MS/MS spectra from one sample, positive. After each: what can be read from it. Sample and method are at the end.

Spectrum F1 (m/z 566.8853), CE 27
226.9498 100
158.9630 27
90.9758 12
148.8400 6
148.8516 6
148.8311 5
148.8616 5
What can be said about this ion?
Likely inorganic or metal-containing ion. Confidence 0.80. The spectrum may be mixed. RT = 6.7 min

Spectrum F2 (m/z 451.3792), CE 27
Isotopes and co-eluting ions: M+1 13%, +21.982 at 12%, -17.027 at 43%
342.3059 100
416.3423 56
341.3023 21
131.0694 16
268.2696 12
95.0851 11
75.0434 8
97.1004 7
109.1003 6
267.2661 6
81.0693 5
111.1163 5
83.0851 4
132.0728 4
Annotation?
Tentative composition C24H52NO6+. The selected precursor is its M+1 isotope peak. RT = 6.9 min

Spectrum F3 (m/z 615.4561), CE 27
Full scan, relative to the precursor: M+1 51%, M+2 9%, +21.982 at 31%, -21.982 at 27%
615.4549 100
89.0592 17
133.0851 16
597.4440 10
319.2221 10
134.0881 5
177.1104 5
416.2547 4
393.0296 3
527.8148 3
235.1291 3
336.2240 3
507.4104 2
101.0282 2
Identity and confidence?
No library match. No formula scored well. Mass differences fit H2O to 597.4440. Low-mass fragments fit 89.0592 C4H9O2+. Often a marker: 89.0592 (polyethylene glycol unit); isomers are possible. RT = 6.3 min

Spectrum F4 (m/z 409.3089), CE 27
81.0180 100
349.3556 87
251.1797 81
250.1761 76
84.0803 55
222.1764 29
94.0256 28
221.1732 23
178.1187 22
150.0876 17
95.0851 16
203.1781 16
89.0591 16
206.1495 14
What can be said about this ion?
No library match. No formula scored well. Low-mass fragments fit 95.0851 C7H11+, 89.0591 C4H9O2+, 84.0803 C5H10N+. Often a marker: 89.0591 (polyethylene glycol unit), 84.0803 (lysine or pipecolate immonium); isomers are possible. The spectrum may be mixed. RT = 6.5 min

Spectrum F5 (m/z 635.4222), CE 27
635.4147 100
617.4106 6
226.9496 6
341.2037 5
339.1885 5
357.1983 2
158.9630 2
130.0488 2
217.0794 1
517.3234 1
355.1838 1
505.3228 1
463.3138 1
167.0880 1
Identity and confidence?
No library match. No formula scored well. Mass differences fit H2O to 617.4106. The spectrum may be mixed. RT = 6.9 min

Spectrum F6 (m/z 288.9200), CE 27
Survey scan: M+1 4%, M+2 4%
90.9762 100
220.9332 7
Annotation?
Likely inorganic or metal-containing ion. Confidence 0.65. RT = 6.9 min

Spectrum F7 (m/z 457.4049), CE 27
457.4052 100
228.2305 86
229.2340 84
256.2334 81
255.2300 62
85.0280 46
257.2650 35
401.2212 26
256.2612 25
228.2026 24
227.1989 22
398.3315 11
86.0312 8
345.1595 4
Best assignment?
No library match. No formula scored well. Low-mass fragments fit 85.0280 C4H5O2+. The spectrum may be mixed. RT = 7.0 min

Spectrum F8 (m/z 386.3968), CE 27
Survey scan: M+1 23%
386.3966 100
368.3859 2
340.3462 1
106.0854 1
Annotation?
The ion is C24H52NO2+. A better scan would help confirm this. Confidence 0.91. RT = 6.2 min.
Ranked candidates: lignoceric acid, CCCCCCCCCCCCCCCCCCCCCCCC(=O)O as [M+NH4]+, p=0.12 | 22-(2-hydroxyethylamino)docosan-1-ol, OCCCCCCCCCCCCCCCCCCCCCCNCCO as [M+H]+, p=0.03 | something else, p=0.85
Peaks: 106.0854 C4H12NO2+ | 368.3859 C24H50NO+ | 386.3966 precursor

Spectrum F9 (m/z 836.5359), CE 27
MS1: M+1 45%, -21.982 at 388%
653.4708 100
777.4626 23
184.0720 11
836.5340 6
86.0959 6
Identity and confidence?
Tentative composition C44H80NNaO10P+. Another ion of the same compound would help confirm this. Confidence 0.57. RT = 6.4 min.
Peaks: 86.0959 C5H12N+ | 777.4626 C41H71NaO10P+ | 836.5340 precursor

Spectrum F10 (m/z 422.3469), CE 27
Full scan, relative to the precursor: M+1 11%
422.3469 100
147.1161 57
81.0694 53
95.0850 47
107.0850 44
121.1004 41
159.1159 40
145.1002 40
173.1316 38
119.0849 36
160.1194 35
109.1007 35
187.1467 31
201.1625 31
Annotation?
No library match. Formula candidates: C22H48NO6+ (score 0.24, explains 82%). Low-mass fragments fit 173.1316 C13H17+, 159.1159 C12H15+, 147.1161 C11H15+, 145.1002 C11H13+, 121.1004 C9H13+, 119.0849 C9H11+, 109.1007 C8H13+, 107.0850 C8H11+, 95.0850 C7H11+, 81.0694 C6H9+. RT = 6.4 min

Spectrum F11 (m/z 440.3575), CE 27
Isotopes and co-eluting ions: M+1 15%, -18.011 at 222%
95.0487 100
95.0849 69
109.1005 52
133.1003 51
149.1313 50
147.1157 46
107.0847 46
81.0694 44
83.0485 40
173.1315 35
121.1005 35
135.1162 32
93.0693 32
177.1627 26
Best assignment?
Tentative composition C22H50NO7+. This spectrum alone may not be enough to confirm it. Confidence 0.72. RT = 6.4 min.
Peaks: 81.0694 C6H9+ | 83.0485 C5H7O+ | 93.0693 C7H9+ | 95.0487 C6H7O+ | 95.0849 C7H11+ | 107.0847 C8H11+ | 109.1005 C8H13+ | 121.1005 C9H13+ | 133.1003 C10H13+ | 135.1162 C10H15+ | 147.1157 C11H15+ | 149.1313 C11H17+ | 173.1315 C13H17+ | 177.1627 C13H21+

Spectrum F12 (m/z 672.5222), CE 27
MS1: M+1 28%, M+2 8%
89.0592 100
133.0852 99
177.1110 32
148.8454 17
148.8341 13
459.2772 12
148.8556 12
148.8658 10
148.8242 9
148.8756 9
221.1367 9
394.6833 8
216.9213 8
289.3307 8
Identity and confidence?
Ion C34H74NO11+, likely [M+NH4]+ of C34H70O11; structure open. Confidence 0.88. RT = 6.7 min.
Ranked candidates for C34H70O11 [M+NH4]+: CCCCCCCCCCCCCCOCCOCCOCCOCCOCCOCCOCCOCCOCCOCCO, p=0.28 | CCCCCCCCCCCCC(C)OCCOCCOCCOCCOCCOCCOCCOCCOCCOCCO (in silico), p=0.05 | something else, p=0.67
Peaks: 89.0592 C4H9O2+ | 133.0852 C6H13O3+ | 177.1110 C8H17O4+ | 221.1367 C10H21O5+ | 459.2772 C20H43O11+

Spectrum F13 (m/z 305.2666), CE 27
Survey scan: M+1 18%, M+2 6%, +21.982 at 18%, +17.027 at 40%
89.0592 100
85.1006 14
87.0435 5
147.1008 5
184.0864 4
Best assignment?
Ion C17H37O4+, likely [M+H]+ of C17H36O4; structure open. Likely class: Organooxygen compounds. A better scan would help confirm this. Confidence 0.88. RT = 6.7 min.
Ranked candidates for C17H36O4 [M+H]+: CCCCCCCCCCOCCOCCOCC(C)O (in silico), p=0.14 | something else, p=0.86
Peaks: 85.1006 C6H13+ | 87.0435 C4H7O2+ | 147.1008 C7H15O3+

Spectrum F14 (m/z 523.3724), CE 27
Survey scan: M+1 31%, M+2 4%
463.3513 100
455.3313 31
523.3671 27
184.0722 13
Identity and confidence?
Ion C32H52NaO4+, likely [M+Na]+ of C32H52O4; structure open. Confidence 0.90. RT = 6.8 min.
Peaks: 463.3513 C30H48NaO2+ | 523.3671 precursor

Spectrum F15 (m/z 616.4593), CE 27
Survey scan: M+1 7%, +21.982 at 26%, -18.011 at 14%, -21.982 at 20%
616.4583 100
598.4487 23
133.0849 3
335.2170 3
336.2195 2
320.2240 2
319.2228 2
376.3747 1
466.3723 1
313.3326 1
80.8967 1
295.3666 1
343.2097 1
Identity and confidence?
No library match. Formula candidates: C34H66NO6S+ (score 0.47, explains 82%). Mass differences fit H2O to 598.4487. RT = 7.0 min

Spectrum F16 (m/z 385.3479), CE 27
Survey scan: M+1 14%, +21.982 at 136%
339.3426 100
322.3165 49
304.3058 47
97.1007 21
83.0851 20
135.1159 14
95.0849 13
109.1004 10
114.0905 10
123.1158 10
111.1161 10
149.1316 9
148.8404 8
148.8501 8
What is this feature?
The ion is C23H46NO3+. The selected precursor is its M+1 isotope peak. RT = 7.0 min

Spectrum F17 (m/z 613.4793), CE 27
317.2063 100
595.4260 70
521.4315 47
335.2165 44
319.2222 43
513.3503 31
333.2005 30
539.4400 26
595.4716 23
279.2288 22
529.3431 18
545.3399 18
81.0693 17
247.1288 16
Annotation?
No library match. No formula scored well. Low-mass fragments fit 81.0693 C6H9+. The spectrum may be mixed. RT = 6.9 min

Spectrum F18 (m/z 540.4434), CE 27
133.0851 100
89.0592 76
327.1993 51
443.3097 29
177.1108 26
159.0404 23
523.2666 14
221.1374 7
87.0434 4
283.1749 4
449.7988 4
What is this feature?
[M+NH4]+ of C28H58O8; a weak lead is CCCCCCCCCCCCCCOCCOCCOCCOCCOCCOCCOCCO or something close to it. Likely class: Organooxygen compounds. Confidence 0.58. The spectrum may be mixed. RT = 6.5 min.
Ranked candidates for C28H58O8 [M+NH4]+: CCCCCCCCCCCCCCOCCOCCOCCOCCOCCOCCOCCO, p=0.58 | something else, p=0.42
Peaks: 87.0434 C4H7O2+ | 283.1749 C12H27O7+ | 327.1993 C14H31O8+

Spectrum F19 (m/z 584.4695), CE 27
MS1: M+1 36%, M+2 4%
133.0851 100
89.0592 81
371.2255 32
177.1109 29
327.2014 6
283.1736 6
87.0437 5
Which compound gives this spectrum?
[M+NH4]+ of C30H62O9; a weak lead is CCCCCCCCCCCCCCOCCOCCOCCOCCOCCOCCOCCOCCO or something close to it. Likely class: Organooxygen compounds. Confidence 0.59. RT = 6.3 min.
Ranked candidates for C30H62O9 [M+NH4]+: CCCCCCCCCCCCCCOCCOCCOCCOCCOCCOCCOCCOCCO, p=0.59 | something else, p=0.41
Peaks: 87.0437 C4H7O2+ | 89.0592 C4H9O2+ | 133.0851 C6H13O3+ | 177.1109 C8H17O4+ | 283.1736 C12H27O7+ | 327.2014 C14H31O8+ | 371.2255 C16H35O9+

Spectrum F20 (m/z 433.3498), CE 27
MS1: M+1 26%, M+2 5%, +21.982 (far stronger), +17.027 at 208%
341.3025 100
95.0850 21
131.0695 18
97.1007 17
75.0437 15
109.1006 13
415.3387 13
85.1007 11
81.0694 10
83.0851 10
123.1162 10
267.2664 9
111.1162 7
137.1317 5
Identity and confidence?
[M+H]+ of C24H48O6; a weak lead is 3-(2,3-Dihydroxypropoxy)-2-hydroxypropyl stearate, CCCCCCCCCCCCCCCCCC(=O)OCC(O)COCC(O)CO or something close to it. Confidence 0.53. RT = 6.8 min.
Ranked candidates for C24H48O6 [M+H]+: 3-(2,3-Dihydroxypropoxy)-2-hydroxypropyl stearate, CCCCCCCCCCCCCCCCCC(=O)OCC(O)COCC(O)CO, p=0.53 | CCCCCCCCCCCCCCCCCC(=O)OC(CO)COCC(O)CO, p=0.07 | CC(C)CCCCCCCCCCCCCCC(=O)OCC(O)COCC(O)CO, p=0.05 | something else, p=0.35
Peaks: 75.0437 C3H7O2+ | 81.0694 C6H9+ | 83.0851 C6H11+ | 85.1007 C6H13+ | 95.0850 C7H11+ | 97.1007 C7H13+ | 109.1006 C8H13+ | 111.1162 C8H15+ | 123.1162 C9H15+ | 131.0695 C6H11O3+ | 137.1317 C10H17+ | 267.2664 C18H35O+ | 341.3025 C21H41O3+ | 415.3387 C24H47O5+

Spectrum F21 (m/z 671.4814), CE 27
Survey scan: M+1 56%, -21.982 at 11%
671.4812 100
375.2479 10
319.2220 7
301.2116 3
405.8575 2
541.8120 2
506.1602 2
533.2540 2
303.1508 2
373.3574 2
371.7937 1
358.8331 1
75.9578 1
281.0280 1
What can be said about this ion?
Tentative composition C39H68NaO7+. RT = 6.9 min.
Peaks: 301.2116 C18H30NaO2+ | 319.2220 C18H32NaO3+ | 671.4812 precursor

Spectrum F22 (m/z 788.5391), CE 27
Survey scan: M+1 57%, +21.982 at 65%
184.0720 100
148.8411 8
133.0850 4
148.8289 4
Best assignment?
Tentative composition C42H79NO10P+. A better scan would help confirm this. Confidence 0.82. RT = 6.5 min.
Peaks: 184.0720 C5H15NO4P+

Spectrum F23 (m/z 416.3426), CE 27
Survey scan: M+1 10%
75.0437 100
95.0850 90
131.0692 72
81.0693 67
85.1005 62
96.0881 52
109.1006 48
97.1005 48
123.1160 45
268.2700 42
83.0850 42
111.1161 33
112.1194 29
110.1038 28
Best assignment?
Tentative composition C24H47O5+. The selected precursor is its M+1 isotope peak. Confidence 0.82. RT = 6.8 min

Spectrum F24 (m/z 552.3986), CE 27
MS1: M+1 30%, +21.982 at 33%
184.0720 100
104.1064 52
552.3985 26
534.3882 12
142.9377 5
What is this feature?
Ion C28H59NO7P+, likely [M+H]+ of C28H58NO7P; structure open. Likely class: Glycerophospholipids. Confidence 0.97. RT = 7.1 min.
Peaks: 104.1064 C5H14NO+ | 184.0720 C5H15NO4P+ | 534.3882 C28H57NO6P+ | 552.3985 precursor

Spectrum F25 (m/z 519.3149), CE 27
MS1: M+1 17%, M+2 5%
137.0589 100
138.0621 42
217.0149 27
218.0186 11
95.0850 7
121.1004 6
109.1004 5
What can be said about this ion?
Ion C26H48NO7S+, likely [M+NH4]+ of C26H44O7S; structure open. The selected precursor is its M+1 isotope peak. Confidence 0.70. RT = 6.5 min

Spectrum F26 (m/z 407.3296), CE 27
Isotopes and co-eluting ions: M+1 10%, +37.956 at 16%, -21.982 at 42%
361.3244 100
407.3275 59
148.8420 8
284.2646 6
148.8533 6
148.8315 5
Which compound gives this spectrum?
Tentative composition C23H45NNaO3+. The selected precursor is its M+1 isotope peak. RT = 6.4 min

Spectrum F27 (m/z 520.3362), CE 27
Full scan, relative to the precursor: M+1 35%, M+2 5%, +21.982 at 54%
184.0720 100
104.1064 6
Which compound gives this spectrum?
Tentatively the lipid LPC 18:2 (C26H50NO7P, [M+H]+). Confidence 0.65. RT = 7.0 min.
Peaks: 104.1064 C5H14NO+ | 184.0720 C5H15NO4P+

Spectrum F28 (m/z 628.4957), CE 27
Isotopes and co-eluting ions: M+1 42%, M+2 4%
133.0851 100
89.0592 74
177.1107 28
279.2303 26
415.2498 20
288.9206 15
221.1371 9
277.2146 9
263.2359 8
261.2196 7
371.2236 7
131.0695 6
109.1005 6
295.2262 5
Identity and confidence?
[M+NH4]+ of C32H66O10; a weak lead is CCCCCCCCCCCCCCOCCOCCOCCOCCOCCOCCOCCOCCOCCO or something close to it. Confidence 0.61. RT = 6.3 min.
Ranked candidates for C32H66O10 [M+NH4]+: CCCCCCCCCCCCCCOCCOCCOCCOCCOCCOCCOCCOCCOCCO, p=0.61 | something else, p=0.39
Peaks: 89.0592 C4H9O2+ | 109.1005 C8H13+ | 131.0695 C6H11O3+ | 133.0851 C6H13O3+ | 177.1107 C8H17O4+ | 221.1371 C10H21O5+ | 261.2196 C18H29O+ | 263.2359 C18H31O+ | 277.2146 C18H29O2+ | 279.2303 C18H31O2+ | 295.2262 C18H31O3+ | 371.2236 C16H35O9+ | 415.2498 C18H39O10+

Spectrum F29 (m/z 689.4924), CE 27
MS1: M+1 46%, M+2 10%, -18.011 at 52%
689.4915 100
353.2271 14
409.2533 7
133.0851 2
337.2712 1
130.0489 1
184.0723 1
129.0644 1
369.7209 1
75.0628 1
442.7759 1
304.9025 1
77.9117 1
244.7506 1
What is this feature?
Ion C39H70NaO8+, likely [M+Na]+ of C39H70O8; structure open. A better scan would help confirm this. Confidence 0.89. RT = 6.9 min

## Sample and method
Organism: Helicoverpa armigera
Instrument: Thermo Fusion Tribrid Orbitrap
Sample metadata: time: early response (0.5-6 h); material: whole larvae; method: positive mode; treatment: artificial diet with rCanPI-7 protease inhibitor; medium: artificial diet; chromatography: Reversed phase; ACQUITY UPLC HSS T3 (100 x 2.1mm,1.8um)
Title: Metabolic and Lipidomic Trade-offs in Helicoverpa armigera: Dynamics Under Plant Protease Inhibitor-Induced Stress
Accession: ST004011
